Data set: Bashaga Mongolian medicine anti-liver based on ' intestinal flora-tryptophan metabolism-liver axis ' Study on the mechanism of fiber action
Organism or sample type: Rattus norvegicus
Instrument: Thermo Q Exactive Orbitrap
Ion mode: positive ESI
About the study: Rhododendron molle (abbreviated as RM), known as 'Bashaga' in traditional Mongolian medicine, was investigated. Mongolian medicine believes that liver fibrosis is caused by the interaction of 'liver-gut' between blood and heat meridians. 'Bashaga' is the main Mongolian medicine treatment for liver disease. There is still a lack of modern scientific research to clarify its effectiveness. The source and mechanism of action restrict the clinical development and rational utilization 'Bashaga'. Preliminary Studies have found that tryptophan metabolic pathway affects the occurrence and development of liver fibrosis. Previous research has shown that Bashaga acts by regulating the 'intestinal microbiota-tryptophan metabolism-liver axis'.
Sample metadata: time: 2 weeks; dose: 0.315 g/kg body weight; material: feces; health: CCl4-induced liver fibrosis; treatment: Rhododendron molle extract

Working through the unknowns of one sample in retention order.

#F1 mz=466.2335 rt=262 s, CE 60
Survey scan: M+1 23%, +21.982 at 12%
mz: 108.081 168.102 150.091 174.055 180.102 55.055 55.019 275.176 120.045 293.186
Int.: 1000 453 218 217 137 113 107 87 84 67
label: [C7H10N+] [C9H14NO2+] [C9H12NO+] [C10H8NO2+] [C10H14NO2+] [C4H7+] [C3H3O+] [C16H23N2O2+] [C7H6NO+] -
-> Tentative composition C26H32N3O5+.

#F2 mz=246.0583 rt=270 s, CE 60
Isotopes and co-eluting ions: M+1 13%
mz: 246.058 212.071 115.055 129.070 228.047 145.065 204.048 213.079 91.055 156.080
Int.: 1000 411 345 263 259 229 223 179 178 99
label: [precursor] [C13H10NO2+ (H2S lost)] [C9H7+] [C10H9+] - [C10H9O+] [C11H10NOS+ (C2H2O lost)] [C13H11NO2+•] [C7H7+] -
-> Tentative composition C13H12NO2S+.

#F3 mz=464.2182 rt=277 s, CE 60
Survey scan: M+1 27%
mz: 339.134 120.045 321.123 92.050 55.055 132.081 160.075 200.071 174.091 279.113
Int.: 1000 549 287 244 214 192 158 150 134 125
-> Small ions: 132.081 C9H10N+, 120.045 C7H6NO+, 92.050 C6H6N+.

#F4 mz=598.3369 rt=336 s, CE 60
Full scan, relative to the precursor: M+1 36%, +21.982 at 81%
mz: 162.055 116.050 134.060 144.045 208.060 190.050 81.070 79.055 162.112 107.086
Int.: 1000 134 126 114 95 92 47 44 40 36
label: [C9H8NO2+] [C8H6N+] [C8H8NO+] [C9H6NO+] [C10H10NO4+] [C10H8NO3+] [C6H9+] [C6H7+] - -
-> Tentative composition C34H48NO8+.

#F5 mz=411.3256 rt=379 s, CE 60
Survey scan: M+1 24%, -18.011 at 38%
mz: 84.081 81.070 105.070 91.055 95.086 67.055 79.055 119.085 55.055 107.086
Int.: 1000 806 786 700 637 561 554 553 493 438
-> Small ions: 107.086 C8H11+, 105.070 C8H9+, 95.086 C7H11+, 91.055 C7H7+, 84.081 C5H10N+, 81.070 C6H9+, 79.055 C6H7+, 67.055 C5H7+. Commonly read as 91.055 (benzyl or tropylium), 84.081 (lysine or pipecolate immonium), though other structures fit.

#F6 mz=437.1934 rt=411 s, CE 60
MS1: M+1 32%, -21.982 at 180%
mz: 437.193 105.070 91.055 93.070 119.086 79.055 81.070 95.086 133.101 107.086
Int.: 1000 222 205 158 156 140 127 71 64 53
label: [precursor] [C8H9+] [C7H7+] [C7H9+] [C9H11+] [C6H7+] [C6H9+] [C7H11+] [C10H13+] [C8H11+]
-> Ion C24H30NaO6+, likely [M+Na]+ of C24H30O6; structure open.

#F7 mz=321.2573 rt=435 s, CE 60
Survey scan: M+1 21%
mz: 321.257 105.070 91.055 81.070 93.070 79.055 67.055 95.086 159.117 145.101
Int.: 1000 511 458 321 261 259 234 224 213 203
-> Ranked ion formulas (unconfirmed): C24H33+ (score 0.64, explains 61%). If C24H33+: peaks explained: 159.117 C12H15+, 145.101 C11H13+, 105.070 C8H9+, 95.086 C7H11+, 93.070 C7H9+, 91.055 C7H7+, 81.070 C6H9+, 79.055 C6H7+, 67.055 C5H7+.

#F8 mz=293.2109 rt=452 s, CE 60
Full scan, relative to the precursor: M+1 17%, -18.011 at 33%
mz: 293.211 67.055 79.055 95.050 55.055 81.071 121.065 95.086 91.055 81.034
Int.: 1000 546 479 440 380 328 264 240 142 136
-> Small ions: 121.065 C8H9O+, 95.086 C7H11+, 95.050 C6H7O+, 91.055 C7H7+, 81.071 C6H9+, 81.034 C5H5O+, 79.055 C6H7+. Commonly read as 91.055 (benzyl or tropylium), though other structures fit.

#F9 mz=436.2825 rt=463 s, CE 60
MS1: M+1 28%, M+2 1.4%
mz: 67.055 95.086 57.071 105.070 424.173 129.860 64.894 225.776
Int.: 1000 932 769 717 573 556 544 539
label: [C5H7+] [C7H11+] [C4H9+] [C8H9+] - - - -
-> Tentative composition C21H43NO6P+. Another ion of the same compound would help confirm this.

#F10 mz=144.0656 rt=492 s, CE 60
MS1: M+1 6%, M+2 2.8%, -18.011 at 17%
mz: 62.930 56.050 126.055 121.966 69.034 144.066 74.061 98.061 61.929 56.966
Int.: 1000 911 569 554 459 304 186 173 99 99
label: - [C3H6N+ (C3H4O3 lost)] [C6H8NO2+ (H2O lost)] - [C4H5O+ (C2H5NO2 lost)] [precursor] [C3H8NO+ (C3H2O2 lost)] [C5H8NO+ (CH2O2 lost)] - -
-> Ion formula C6H10NO3+; adduct and structure open.

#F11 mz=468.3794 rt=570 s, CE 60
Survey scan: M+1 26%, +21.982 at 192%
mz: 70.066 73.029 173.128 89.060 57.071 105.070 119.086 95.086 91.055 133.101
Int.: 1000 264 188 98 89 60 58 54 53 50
label: [C4H8N+] [C3H5O2+] [C8H17N2O2+] - [C4H9+] [C8H9+] [C9H11+] [C7H11+] [C7H7+] [C10H13+]
-> Tentative composition C26H50N3O4+.

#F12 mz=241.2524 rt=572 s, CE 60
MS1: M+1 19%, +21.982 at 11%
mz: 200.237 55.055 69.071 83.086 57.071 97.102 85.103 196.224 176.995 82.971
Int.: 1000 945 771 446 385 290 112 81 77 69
label: - [C4H7+] [C5H9+] [C6H11+] [C4H9+] [C7H13+] [C6H13+] - - -
-> Ion C16H33O+, likely [M+H]+ of C16H32O; structure open.
Possible structures for C16H32O [M+H]+ (probability): 1,2-epoxyhexadecane, CCCCCCCCCCCCCCC1CO1 (0.14); none of these (0.86)

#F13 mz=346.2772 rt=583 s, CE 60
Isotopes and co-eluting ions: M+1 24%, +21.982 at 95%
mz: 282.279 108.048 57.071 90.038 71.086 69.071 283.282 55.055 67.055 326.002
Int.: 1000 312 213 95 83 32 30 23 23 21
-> Tentative composition C19H40NO2S+.

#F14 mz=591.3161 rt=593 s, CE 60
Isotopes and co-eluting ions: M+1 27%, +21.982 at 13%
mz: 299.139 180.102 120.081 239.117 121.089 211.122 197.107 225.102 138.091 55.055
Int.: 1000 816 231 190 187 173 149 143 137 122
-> Small ions: 120.081 C8H10N+. Commonly read as 120.081 (phenylalanine immonium), though other structures fit.

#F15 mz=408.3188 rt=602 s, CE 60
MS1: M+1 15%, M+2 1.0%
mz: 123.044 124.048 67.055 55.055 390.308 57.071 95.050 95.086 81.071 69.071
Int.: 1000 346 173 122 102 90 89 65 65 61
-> Ion C25H43O4+, likely [M+H]+ of C25H42O4; structure open. The selected precursor is its M+1 isotope peak.

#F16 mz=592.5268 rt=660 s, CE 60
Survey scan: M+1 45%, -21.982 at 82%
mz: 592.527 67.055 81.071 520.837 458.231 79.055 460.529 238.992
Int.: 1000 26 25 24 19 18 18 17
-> Ion formula C35H71NNaO4+; adduct and structure open. Another ion of the same compound would help confirm this.

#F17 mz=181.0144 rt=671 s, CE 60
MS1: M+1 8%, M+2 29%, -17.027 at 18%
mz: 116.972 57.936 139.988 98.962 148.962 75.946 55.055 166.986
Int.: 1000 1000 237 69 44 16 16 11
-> Reads as inorganic or metal-containing ion.

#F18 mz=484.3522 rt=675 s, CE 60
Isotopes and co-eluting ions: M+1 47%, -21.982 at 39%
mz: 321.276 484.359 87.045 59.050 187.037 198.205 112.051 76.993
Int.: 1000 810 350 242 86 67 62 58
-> Small ions: 112.051 C4H6N3O+, 87.045 C4H7O2+.

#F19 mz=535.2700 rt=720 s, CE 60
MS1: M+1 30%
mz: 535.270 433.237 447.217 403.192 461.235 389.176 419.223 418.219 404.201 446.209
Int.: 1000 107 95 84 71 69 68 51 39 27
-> Not annotated.

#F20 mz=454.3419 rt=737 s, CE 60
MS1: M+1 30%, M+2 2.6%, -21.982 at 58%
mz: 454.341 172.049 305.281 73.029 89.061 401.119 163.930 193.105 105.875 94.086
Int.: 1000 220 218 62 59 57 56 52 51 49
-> Small ions: 89.061 C4H9O2+, 73.029 C3H5O2+. Commonly read as 89.061 (polyethylene glycol unit), though other structures fit.

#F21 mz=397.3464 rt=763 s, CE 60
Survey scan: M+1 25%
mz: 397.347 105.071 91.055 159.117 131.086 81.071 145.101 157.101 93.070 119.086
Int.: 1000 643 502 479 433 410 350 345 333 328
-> Small ions: 145.101 C11H13+, 131.086 C10H11+, 119.086 C9H11+, 105.071 C8H9+, 93.070 C7H9+, 91.055 C7H7+, 81.071 C6H9+. Commonly read as 91.055 (benzyl or tropylium), though other structures fit.

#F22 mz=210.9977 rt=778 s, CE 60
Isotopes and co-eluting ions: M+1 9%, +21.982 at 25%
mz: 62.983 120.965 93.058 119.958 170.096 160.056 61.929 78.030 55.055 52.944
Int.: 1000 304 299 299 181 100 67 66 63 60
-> Reads as inorganic or metal-containing ion.

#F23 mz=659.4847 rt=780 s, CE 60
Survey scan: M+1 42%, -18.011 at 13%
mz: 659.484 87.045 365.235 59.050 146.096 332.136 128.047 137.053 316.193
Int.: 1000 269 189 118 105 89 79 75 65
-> Small ions: 87.045 C4H7O2+, 59.050 C3H7O+.
